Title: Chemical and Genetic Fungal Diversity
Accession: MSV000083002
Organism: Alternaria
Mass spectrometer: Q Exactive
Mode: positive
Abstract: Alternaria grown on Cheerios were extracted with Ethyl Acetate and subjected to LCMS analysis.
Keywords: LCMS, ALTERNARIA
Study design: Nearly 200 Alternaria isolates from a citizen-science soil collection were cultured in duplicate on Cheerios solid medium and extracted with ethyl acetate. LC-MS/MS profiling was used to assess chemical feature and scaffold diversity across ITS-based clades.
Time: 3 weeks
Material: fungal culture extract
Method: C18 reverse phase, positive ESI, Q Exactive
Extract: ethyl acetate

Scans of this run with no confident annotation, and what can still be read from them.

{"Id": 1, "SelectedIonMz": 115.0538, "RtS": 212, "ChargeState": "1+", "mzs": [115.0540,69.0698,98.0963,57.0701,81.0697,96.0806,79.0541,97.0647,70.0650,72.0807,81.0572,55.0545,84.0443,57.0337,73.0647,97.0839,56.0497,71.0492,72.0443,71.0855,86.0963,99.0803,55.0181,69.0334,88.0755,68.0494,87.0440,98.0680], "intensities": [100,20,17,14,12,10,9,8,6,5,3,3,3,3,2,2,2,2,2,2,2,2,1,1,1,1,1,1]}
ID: Formula: undetermined. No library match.

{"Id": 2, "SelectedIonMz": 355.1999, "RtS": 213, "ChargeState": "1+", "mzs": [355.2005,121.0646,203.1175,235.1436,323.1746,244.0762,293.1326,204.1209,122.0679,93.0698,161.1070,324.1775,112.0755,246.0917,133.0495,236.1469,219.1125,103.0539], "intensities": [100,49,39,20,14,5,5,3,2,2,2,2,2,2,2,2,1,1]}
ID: Neutral losses: CH4O to 323.1746. Fragments with one fitting formula: 121.0646 C8H9O+. Ranked ion formulas (unconfirmed): C21H27N2O3+ (69% of fragment height). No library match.

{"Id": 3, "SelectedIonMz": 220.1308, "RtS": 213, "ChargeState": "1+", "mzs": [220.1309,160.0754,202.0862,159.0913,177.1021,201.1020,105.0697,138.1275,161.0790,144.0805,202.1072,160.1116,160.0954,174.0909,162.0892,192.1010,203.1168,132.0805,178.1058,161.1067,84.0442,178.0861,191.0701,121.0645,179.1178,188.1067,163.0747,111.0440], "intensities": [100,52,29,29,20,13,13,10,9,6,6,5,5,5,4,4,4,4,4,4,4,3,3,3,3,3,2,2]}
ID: Ion formula probably C11H19NNaO2+. Possibly formed in the source. Some main peaks are unassigned, so the spectrum may be mixed.

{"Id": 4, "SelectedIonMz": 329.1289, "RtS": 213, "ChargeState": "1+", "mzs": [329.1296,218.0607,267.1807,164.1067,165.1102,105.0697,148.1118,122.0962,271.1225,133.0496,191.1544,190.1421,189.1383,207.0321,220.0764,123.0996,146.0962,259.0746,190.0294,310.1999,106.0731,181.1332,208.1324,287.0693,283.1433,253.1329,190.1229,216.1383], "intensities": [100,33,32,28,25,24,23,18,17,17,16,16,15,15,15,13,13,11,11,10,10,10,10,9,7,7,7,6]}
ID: Fragments with one fitting formula: 164.1067 C10H14NO+, 148.1118 C10H14N+, 146.0962 C10H12N+, 122.0962 C8H12N+, 105.0697 C8H9+. Formula: undetermined. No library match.

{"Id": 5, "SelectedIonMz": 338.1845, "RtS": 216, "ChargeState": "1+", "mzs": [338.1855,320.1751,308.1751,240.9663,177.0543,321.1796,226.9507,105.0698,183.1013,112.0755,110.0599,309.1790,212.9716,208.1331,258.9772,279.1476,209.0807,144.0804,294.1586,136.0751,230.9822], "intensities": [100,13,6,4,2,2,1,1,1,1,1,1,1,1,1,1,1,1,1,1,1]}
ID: Neutral losses: H2O to 320.1751, CH2O to 308.1751. Fragments with one fitting formula: 112.0755 C6H10NO+, 110.0599 C6H8NO+, 105.0698 C8H9+. Formula: undetermined. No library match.

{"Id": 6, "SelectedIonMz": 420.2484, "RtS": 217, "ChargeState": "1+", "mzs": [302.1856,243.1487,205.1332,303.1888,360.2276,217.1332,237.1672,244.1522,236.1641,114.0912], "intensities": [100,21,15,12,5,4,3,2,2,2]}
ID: Ranked ion formulas (unconfirmed): C22H34N3O5+ (84% of fragment height). If right, neutral C22H33N3O5, [M+H]+. Under C22H34N3O5+: main product ions: 360.2276 C20H30N3O3+, 302.1856 C17H24N3O2+, 243.1487 C15H19N2O+, 217.1332 C13H17N2O+, 205.1332 C12H17N2O+. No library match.

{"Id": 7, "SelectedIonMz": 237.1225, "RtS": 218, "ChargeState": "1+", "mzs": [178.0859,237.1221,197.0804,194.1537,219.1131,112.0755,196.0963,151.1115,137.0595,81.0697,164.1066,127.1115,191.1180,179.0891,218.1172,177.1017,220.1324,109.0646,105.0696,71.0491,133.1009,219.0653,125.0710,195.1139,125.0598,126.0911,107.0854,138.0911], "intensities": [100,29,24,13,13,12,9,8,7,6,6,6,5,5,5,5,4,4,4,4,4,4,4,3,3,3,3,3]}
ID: Tentatively N1-Acetyl-5-methoxykynuramine, COc1ccc(N)c(C(=O)CCNC(C)=O)c1 (C12H16N2O3, [M+H]+). Estimated probability 0.68.
Ranked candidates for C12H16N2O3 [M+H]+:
N1-Acetyl-5-methoxykynuramine, COc1ccc(N)c(C(=O)CCNC(C)=O)c1: 68%
none of these: 32%
Peak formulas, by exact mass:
237.1221 precursor
219.1131 C12H15N2O2+ (loss of H2O)
196.0963 C10H14NO3+ (loss of C2H3N)
191.1180 C11H15N2O+ (loss of CH2O2)
178.0859 C10H12NO2+ (loss of C2H5NO)
177.1017 C10H13N2O+ (loss of C2H4O2)
164.1066 C10H14NO+ (loss of C2H3NO2)
151.1115 C10H15O+ (loss of C2H2N2O2)
137.0595 C8H9O2+ (loss of C4H8N2O)
127.1115 C8H15O+ (loss of C4H2N2O2)
112.0755 C6H10NO+ (loss of C6H7NO2)
109.0646 C7H9O+ (loss of C5H8N2O2)
105.0696 C8H9+ (loss of C4H8N2O3)
81.0697 C6H9+ (loss of C6H8N2O3)
71.0491 C4H7O+ (loss of C8H10N2O2)

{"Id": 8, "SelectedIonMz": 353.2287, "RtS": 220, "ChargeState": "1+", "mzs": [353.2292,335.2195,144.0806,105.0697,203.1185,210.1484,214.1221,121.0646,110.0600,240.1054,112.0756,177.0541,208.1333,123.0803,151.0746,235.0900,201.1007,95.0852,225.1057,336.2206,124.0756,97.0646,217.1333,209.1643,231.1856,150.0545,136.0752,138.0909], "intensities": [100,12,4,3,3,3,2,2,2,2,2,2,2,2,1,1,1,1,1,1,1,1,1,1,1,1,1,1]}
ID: Fragments with one fitting formula: 144.0806 C10H10N+, 138.0909 C8H12NO+, 136.0752 C8H10NO+, 124.0756 C7H10NO+, 123.0803 C8H11O+, 121.0646 C8H9O+, 112.0756 C6H10NO+, 110.0600 C6H8NO+, 105.0697 C8H9+, 97.0646 C6H9O+, 95.0852 C7H11+. Formula: undetermined. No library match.

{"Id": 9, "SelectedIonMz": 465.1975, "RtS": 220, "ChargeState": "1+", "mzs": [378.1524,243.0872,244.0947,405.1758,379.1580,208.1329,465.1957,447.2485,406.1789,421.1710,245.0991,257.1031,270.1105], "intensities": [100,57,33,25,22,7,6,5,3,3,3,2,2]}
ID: Neutral losses: C2H4O2 to 405.1758. Ranked ion formulas (unconfirmed): C22H33N4O3S2+ (90% of fragment height). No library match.

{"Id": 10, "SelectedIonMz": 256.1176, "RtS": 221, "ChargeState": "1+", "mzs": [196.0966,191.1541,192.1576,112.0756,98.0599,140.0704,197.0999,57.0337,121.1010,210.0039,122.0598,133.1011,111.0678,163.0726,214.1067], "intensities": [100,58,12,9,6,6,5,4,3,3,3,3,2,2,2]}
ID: Ion formula C12H18NO5+; adduct and structure open. This scan alone may not settle the call. Estimated probability 0.90.
Peak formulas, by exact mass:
196.0966 C10H14NO3+ (loss of C2H4O2)
57.0337 C3H5O+ (loss of C9H13NO4)

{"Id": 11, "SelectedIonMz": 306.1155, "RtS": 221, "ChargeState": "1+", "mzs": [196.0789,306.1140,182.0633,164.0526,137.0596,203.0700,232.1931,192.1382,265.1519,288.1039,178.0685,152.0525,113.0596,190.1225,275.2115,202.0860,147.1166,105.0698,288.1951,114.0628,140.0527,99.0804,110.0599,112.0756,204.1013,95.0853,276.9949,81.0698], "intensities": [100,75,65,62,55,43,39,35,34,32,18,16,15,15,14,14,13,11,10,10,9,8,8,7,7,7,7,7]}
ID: Likely formula C16H19NO3S ([M+H]+, ion C16H20NO3S+). Estimated probability 0.78.
Peak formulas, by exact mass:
306.1140 precursor
288.1039 C16H18NO2S+ (loss of H2O)
204.1013 C12H14NO2+ (loss of C4H6OS)
203.0700 C12H11O3+ (loss of C4H9NS)
202.0860 C12H12NO2+ (loss of C4H8OS)
196.0789 C10H14NOS+ (loss of C6H6O2)
192.1382 C12H18NO+ (loss of C4H2O2S)
190.1225 C12H16NO+ (loss of C4H4O2S)
182.0633 C9H12NOS+ (loss of C7H8O2)
178.0685 C10H12NS+ (loss of C6H8O3)
164.0526 C9H10NS+ (loss of C7H10O3)
152.0525 C8H10NS+ (loss of C8H10O3)
147.1166 C11H15+ (loss of C5H5NO3S)
140.0527 C7H10NS+ (loss of C9H10O3)
137.0596 C8H9O2+ (loss of C8H11NOS)
113.0596 C6H9O2+ (loss of C10H11NOS)
112.0756 C6H10NO+ (loss of C10H10O2S)
110.0599 C6H8NO+ (loss of C10H12O2S)
105.0698 C8H9+
99.0804 C6H11O+
95.0853 C7H11+
81.0698 C6H9+

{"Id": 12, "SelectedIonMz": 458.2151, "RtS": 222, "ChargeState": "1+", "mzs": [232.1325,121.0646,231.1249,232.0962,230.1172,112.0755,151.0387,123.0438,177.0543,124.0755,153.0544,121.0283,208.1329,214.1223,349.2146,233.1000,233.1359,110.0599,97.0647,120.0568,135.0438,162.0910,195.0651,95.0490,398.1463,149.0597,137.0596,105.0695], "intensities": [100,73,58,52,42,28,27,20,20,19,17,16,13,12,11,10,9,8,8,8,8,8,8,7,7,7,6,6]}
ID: Fragments with one fitting formula: 153.0544 C8H9O3+, 137.0596 C8H9O2+, 124.0755 C7H10NO+, 123.0438 C7H7O2+, 121.0646 C8H9O+, 112.0755 C6H10NO+, 110.0599 C6H8NO+, 105.0695 C8H9+, 97.0647 C6H9O+, 95.0490 C6H7O+. Ranked ion formulas (unconfirmed): C25H32NO7+ (94% of fragment height). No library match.

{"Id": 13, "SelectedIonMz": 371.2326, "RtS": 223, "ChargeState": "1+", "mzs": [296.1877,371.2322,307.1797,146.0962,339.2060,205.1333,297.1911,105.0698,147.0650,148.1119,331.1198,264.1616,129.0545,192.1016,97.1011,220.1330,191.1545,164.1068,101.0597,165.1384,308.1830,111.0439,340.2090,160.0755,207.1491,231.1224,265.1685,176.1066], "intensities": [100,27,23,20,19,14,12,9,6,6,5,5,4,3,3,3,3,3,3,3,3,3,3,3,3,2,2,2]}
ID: Neutral losses: CH4O to 339.2060. Fragments with one fitting formula: 148.1119 C10H14N+, 147.0650 C6H11O4+, 146.0962 C10H12N+, 105.0698 C8H9+. Ranked ion formulas (unconfirmed): C22H31N2O3+ (84% of fragment height). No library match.

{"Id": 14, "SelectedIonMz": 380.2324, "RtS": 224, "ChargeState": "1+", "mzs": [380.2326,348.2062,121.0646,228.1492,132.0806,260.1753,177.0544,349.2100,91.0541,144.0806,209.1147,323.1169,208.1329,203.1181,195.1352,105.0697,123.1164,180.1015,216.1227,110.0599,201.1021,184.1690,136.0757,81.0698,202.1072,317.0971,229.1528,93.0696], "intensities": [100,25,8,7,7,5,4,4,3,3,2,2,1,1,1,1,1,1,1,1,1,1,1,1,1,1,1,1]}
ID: Ion formula probably C23H30N3O2+. Estimated probability 0.61.
Peak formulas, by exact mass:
380.2326 precursor
348.2062 C22H26N3O+ (loss of CH4O)
260.1753 C15H22N3O+ (loss of C8H8O)
228.1492 C14H18N3+ (loss of C9H12O2)
208.1329 C12H18NO2+ (loss of C11H12N2)
203.1181 C12H15N2O+ (loss of C11H15NO)
180.1015 C10H14NO2+
144.0806 C10H10N+
132.0806 C9H10N+
123.1164 C9H15+
121.0646 C8H9O+
105.0697 C8H9+
91.0541 C7H7+

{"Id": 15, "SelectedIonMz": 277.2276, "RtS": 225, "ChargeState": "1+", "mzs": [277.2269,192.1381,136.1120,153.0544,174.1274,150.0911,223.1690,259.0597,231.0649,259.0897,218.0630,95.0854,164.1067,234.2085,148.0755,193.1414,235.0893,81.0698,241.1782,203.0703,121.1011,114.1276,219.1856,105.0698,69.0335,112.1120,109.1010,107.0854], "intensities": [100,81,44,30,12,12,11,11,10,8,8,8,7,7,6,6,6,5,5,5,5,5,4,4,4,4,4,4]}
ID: Fragments with one fitting formula: 174.1274 C12H16N+, 164.1067 C10H14NO+, 150.0911 C9H12NO+, 136.1120 C9H14N+, 121.1011 C9H13+, 114.1276 C7H16N+, 105.0698 C8H9+, 95.0854 C7H11+, 81.0698 C6H9+. Formula: undetermined. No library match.
